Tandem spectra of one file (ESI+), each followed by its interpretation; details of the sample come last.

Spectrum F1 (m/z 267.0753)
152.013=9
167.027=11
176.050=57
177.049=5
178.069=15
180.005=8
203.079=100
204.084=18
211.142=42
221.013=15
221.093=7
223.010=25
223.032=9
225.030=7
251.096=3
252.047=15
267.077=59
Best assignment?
Tentative composition C10H16N2NaO3S+. A better scan would help confirm this. Estimated probability 0.69. RT 0.5 min.
Chance of each structure for C10H16N2O3S [M+Na]+: Cyclo(L-Pro-OMet), C[S+]([O-])CCC1NC(=O)C2CCCN2C1=O, p=0.26; not listed, p=0.74
Assigned peaks: 152.013 = C5H7NNaOS+; 167.027 = C7H7N2OS+; 176.050 = C8H11NNaS+ (C2H5NO3 lost); 178.069 = C10H12NS+ (H4NNaO3 lost); 203.079 = C9H12N2NaO2+ (CH4OS lost); 225.030 = C7H10N2NaO3S+ (C3H6 lost); 267.077 = C10H16N2NaO3S+ precursor

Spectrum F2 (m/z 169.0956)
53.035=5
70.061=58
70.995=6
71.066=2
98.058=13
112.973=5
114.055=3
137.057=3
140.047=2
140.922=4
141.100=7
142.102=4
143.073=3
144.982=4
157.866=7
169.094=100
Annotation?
Neutral losses: CO to 141.100. RT 0.6 min.

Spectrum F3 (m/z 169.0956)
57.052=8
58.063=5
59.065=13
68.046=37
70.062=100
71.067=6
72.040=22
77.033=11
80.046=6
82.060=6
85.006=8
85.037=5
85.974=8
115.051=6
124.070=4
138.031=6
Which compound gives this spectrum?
Ion formula C8H13N2O2+; adduct and structure open. A better scan would help confirm this. Much of the strong signal is not assigned to this ion. RT 0.6 min.

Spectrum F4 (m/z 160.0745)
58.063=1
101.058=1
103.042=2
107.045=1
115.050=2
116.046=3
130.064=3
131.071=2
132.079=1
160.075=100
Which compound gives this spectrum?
Ion C10H10NO+, likely [M+H]+ of C10H9NO; structure open. A better scan would help confirm this. Estimated probability 0.74. RT 0.6 min.
Assigned peaks: 130.064 = C9H8N+ (CH2O lost); 132.079 = C9H10N+ (CO lost); 160.075 = C10H10NO+ precursor

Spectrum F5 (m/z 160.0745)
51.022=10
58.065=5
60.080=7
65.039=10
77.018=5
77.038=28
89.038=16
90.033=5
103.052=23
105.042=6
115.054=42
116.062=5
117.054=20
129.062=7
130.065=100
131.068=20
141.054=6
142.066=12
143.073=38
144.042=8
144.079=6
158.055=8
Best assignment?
[M+H]+ of C10H9NO; best candidate, uncertain: quinolin-4-ylmethanol, OCc1ccnc2ccccc12. Estimated probability 0.67. RT 0.6 min.
Chance of each structure for C10H9NO [M+H]+: quinolin-4-ylmethanol, OCc1ccnc2ccccc12, p=0.67; not listed, p=0.33
Assigned peaks: 51.022 = C4H3+; 65.039 = C5H5+ (C5H5NO lost); 77.038 = C6H5+ (C4H5NO lost); 89.038 = C7H5+ (C3H5NO lost); 90.033 = C6H4N+ (C4H6O lost); 115.054 = C9H7+ (CH3NO lost); 130.065 = C9H8N+ (CH2O lost); 142.066 = C10H8N+ (H2O lost)

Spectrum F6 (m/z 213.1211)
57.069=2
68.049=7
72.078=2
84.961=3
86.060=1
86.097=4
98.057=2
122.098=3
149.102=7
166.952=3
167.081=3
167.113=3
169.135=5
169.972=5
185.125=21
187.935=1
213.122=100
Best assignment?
Ion formula C10H17N2O3+; adduct and structure open. A better scan would help confirm this. RT 0.6 min.

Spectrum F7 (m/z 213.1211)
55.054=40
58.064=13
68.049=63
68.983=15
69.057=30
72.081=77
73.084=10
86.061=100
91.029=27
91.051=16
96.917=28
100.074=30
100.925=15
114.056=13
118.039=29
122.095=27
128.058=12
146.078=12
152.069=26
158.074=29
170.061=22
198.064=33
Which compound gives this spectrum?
Ion C10H17N2O3+, likely [M+H]+ of C10H16N2O3; structure open. Likely class: Carboxylic acids and derivatives. A better scan would help confirm this. Estimated probability 0.92. RT 0.6 min.
Chance of each structure for C10H16N2O3 [M+H]+: CC(C)C1NC(=O)C2CC(O)CN2C1=O, p=0.44; CC(C)C1NC(=O)C2C(O)CCN2C1=O, p=0.09; not listed, p=0.47
Assigned peaks: 55.054 = C4H7+; 58.064 = C3H8N+; 68.049 = C4H6N+; 72.081 = C4H10N+; 86.061 = C4H8NO+; 91.029 = C5H3N2+; 91.051 = C2H7N2O2+; 114.056 = C5H8NO2+ (C5H9NO lost); 122.095 = C8H12N+ (C2H5NO3 lost); 152.069 = C8H10NO2+ (C2H7NO lost)

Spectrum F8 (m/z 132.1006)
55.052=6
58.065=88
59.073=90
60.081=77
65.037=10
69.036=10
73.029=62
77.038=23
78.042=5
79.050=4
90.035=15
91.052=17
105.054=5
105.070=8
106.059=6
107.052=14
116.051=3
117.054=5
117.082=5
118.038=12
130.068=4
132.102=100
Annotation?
Ion formula C6H14NO2+; adduct and structure open. A better scan would help confirm this. Estimated probability 0.98. RT 0.6 min.
Chance of each structure: (2-hydroxy-3-oxopropyl)-trimethylazanium, C[N+](C)(C)CC(O)C=O as [M]+, p=0.17; Beta-alanine betaine, C[N+](C)(C)CCC(=O)[O-] as [M+H]+, p=0.13; not listed, p=0.70
Assigned peaks: 55.052 = C4H7+ (C2H7NO2 lost); 58.065 = C3H8N+ (C3H6O2 lost); 60.081 = C3H10N+ (C3H4O2 lost); 65.037 = C5H5+ (CH9NO2 lost); 73.029 = C3H5O2+ (C3H9N lost); 132.102 = C6H14NO2+ precursor

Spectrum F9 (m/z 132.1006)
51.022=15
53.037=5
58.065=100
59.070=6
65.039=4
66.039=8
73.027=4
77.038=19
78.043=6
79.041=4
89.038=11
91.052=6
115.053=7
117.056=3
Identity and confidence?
Ion formula C6H14NO2+; adduct and structure open. A better scan would help confirm this. Estimated probability 0.97. RT 0.6 min.
Assigned peaks: 51.022 = C4H3+ (C2H11NO2 lost); 53.037 = C4H5+ (C2H9NO2 lost); 58.065 = C3H8N+ (C3H6O2 lost); 65.039 = C5H5+ (CH9NO2 lost); 73.027 = C3H5O2+ (C3H9N lost)

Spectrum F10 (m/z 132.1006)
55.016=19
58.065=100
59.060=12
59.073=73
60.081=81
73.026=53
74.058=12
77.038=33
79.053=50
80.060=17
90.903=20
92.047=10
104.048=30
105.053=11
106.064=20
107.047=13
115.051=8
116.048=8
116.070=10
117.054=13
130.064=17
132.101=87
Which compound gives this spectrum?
Ion formula C6H14NO2+; adduct and structure open. A better scan would help confirm this. Estimated probability 0.98. RT 0.6 min.
Chance of each structure: (2-hydroxy-3-oxopropyl)-trimethylazanium, C[N+](C)(C)CC(O)C=O as [M]+, p=0.17; Beta-alanine betaine, C[N+](C)(C)CCC(=O)[O-] as [M+H]+, p=0.13; not listed, p=0.70
Assigned peaks: 58.065 = C3H8N+ (C3H6O2 lost); 60.081 = C3H10N+ (C3H4O2 lost); 79.053 = C6H7+ (2 H2O + NH3 lost); 116.070 = C5H10NO2+ (CH4 lost); 132.101 = C6H14NO2+ precursor

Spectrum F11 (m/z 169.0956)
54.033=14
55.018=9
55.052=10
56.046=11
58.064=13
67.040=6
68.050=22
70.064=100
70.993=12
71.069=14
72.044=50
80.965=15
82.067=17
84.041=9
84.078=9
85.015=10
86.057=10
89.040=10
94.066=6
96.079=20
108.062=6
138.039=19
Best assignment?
Ion C8H13N2O2+, likely [M+H]+ of C8H12N2O2; structure open. Estimated probability 0.82. RT 0.7 min.
Chance of each structure for C8H12N2O2 [M+H]+: Cyclo(-Ala-Pro), CC1N=C(O)C2CCCN2C1=O, p=0.14; not listed, p=0.86
Assigned peaks: 54.033 = C3H4N+; 55.018 = C3H3O+; 58.064 = C3H8N+; 68.050 = C4H6N+; 70.064 = C4H8N+ (C4H5NO2 lost); 72.044 = C3H6NO+ (C5H7NO lost); 89.040 = C7H5+ (CH8N2O2 lost); 94.066 = C6H8N+ (C2H5NO2 lost); 96.079 = C6H10N+ (C2H3NO2 lost)

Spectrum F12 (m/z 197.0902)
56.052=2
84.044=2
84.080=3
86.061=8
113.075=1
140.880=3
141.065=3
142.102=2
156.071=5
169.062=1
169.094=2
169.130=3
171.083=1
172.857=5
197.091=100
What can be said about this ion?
Ion formula C9H13N2O3+; adduct and structure open. A better scan would help confirm this. RT 0.7 min.

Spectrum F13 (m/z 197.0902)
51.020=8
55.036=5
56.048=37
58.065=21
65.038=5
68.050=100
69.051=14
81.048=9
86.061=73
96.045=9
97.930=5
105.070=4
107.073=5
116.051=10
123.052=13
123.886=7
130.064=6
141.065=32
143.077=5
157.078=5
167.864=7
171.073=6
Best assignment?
Ion C9H13N2O3+, likely [M+H]+ of C9H12N2O3; structure open. Estimated probability 0.87. RT 0.7 min.
Chance of each structure for C9H12N2O3 [M+H]+: C=CCN1C(=O)N2CCCC2(O)C1=O, p=0.04; C=CCN1C(=O)C2CC(O)CN2C1=O (in silico), p=0.03; C=CC1NC(=O)C2CC(O)CN2C1=O (in silico), p=0.03; O=C1C2CC(O)CN2C(=O)N1C1CC1 (in silico), p=0.03; not listed, p=0.87
Assigned peaks: 56.048 = C3H6N+; 58.065 = C3H8N+; 65.038 = C5H5+; 68.050 = C4H6N+; 86.061 = C4H8NO+; 96.045 = C5H6NO+; 105.070 = C8H9+ (CH4N2O3 lost); 116.051 = C8H6N+ (CH7NO3 lost); 141.065 = C6H9N2O2+ (C3H4O lost)

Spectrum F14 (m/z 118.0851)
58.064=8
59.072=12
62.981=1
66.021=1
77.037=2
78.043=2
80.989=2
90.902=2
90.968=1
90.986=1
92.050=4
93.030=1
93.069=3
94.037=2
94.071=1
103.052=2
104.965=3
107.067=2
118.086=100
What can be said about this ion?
Ion formula C5H12NO2+; adduct and structure open. RT 0.7 min.

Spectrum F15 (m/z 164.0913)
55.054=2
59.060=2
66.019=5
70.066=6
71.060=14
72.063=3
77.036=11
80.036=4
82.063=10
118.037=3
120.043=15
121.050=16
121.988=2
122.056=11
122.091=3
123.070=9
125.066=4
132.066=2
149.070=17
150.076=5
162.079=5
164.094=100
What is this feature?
[M+H]+ of C7H9N5, probably 6-dimethylaminopurine, CN(C)c1ncnc2nc[nH]c12. Likely class: Imidazopyrimidines. Estimated probability 0.84. RT 0.7 min.
Chance of each structure for C7H9N5 [M+H]+: 6-dimethylaminopurine, CN(C)c1ncnc2nc[nH]c12, p=0.84; not listed, p=0.16
Assigned peaks: 55.054 = C4H7+; 59.060 = C2H7N2+; 70.066 = C4H8N+ (C3H2N4 lost); 71.060 = C3H7N2+ (C4H3N3 lost); 121.050 = C5H5N4+ (C2H5N lost); 164.094 = C7H10N5+ precursor

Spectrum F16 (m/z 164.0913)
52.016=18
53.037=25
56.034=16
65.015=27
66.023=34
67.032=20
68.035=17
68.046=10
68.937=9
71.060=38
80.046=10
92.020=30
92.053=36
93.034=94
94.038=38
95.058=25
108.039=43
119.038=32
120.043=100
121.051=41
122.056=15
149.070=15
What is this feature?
Ion formula C7H10N5+; adduct and structure open. A better scan would help confirm this. RT 0.7 min.

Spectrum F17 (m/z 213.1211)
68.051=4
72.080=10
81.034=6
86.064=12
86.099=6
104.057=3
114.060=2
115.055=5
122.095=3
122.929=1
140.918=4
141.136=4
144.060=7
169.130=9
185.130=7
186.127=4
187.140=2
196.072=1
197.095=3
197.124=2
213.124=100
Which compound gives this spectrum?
Ion formula C10H17N2O3+; adduct and structure open. A better scan would help confirm this. RT 0.7 min.

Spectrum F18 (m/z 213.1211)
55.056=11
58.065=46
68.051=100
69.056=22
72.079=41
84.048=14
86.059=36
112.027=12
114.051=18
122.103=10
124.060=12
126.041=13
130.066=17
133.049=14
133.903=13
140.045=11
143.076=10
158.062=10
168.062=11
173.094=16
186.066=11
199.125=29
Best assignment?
Ion C10H17N2O3+, likely [M+H]+ of C10H16N2O3; structure open. Likely class: Carboxylic acids and derivatives. A better scan would help confirm this. Estimated probability 0.91. RT 0.7 min.
Chance of each structure for C10H16N2O3 [M+H]+: CC(C)C1NC(=O)C2CC(O)CN2C1=O, p=0.44; CC(C)C1NC(=O)C2C(O)CCN2C1=O, p=0.09; not listed, p=0.47
Assigned peaks: 58.065 = C3H8N+; 68.051 = C4H6N+; 86.059 = C4H8NO+; 130.066 = C9H8N+ (CH9NO3 lost)

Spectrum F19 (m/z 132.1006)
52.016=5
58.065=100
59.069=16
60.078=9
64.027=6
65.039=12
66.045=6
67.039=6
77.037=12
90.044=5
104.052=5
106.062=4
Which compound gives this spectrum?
Ion formula C6H14NO2+; adduct and structure open. A better scan would help confirm this. Estimated probability 0.97. RT 0.8 min.
Assigned peaks: 58.065 = C3H8N+ (C3H6O2 lost); 65.039 = C5H5+ (CH9NO2 lost)

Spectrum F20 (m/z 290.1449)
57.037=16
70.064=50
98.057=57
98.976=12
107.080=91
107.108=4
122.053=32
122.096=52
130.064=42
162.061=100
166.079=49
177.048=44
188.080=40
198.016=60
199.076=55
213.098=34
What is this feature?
By mass alone: 107.080 C3H11N2O2+, 70.064 C4H8N+. Often a marker: 70.064 (proline immonium); isomers are possible. RT 0.9 min.

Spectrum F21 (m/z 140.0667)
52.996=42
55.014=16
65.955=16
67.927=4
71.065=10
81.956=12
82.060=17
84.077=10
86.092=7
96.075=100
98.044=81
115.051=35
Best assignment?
Tentative composition C5H11NNaO2+. A better scan would help confirm this. Much of the strong signal is not assigned to this ion. RT 0.9 min.

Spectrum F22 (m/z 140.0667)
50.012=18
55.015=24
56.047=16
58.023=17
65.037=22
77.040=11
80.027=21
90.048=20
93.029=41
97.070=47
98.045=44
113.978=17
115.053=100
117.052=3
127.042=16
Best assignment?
Tentative composition C5H11NNaO2+. A better scan would help confirm this. Much of the strong signal is not assigned to this ion. RT 0.9 min.

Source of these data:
Sample origin: Antarctic bacteria
Acquired on: Agilent QTOF
Treatment: untreated control
Medium: M1
Title: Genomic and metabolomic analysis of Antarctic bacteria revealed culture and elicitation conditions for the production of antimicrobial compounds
